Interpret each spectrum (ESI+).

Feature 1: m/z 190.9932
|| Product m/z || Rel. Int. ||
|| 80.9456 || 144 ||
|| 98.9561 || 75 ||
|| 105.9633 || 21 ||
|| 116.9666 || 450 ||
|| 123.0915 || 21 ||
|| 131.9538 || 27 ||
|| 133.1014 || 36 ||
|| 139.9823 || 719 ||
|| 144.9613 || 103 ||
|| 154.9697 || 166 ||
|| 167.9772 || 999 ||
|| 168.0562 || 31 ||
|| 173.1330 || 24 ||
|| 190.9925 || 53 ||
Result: Reads as inorganic or metal-containing ion. (p = 0.80). It comes off at 295 s.

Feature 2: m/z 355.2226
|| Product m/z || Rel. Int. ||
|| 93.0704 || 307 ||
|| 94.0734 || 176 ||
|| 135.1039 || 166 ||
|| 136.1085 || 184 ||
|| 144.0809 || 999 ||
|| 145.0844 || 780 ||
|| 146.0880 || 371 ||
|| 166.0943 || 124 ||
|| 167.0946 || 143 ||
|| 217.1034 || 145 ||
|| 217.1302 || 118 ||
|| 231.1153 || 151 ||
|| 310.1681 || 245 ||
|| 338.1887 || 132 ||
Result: Small ions: 144.0809 C10H10N+, 93.0704 C7H9+. It comes off at 294 s.

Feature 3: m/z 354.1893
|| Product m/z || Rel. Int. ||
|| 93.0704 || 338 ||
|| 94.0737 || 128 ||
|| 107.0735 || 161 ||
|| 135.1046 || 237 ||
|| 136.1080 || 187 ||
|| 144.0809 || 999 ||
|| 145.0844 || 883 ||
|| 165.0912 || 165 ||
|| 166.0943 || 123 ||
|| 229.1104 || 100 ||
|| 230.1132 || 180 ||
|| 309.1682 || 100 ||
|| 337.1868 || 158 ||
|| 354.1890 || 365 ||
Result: Composition C21H25N2O3+; not identified further. What was isolated is the M+1 isotope of that ion. (p = 0.97). It comes off at 296 s.

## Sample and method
Instrument: Q Exactive HF
Preparation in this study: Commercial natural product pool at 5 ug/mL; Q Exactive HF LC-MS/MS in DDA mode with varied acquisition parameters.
Run details: method: DDA, Top 7; material: commercial natural products pool; dose: 5 ug/mL
Study: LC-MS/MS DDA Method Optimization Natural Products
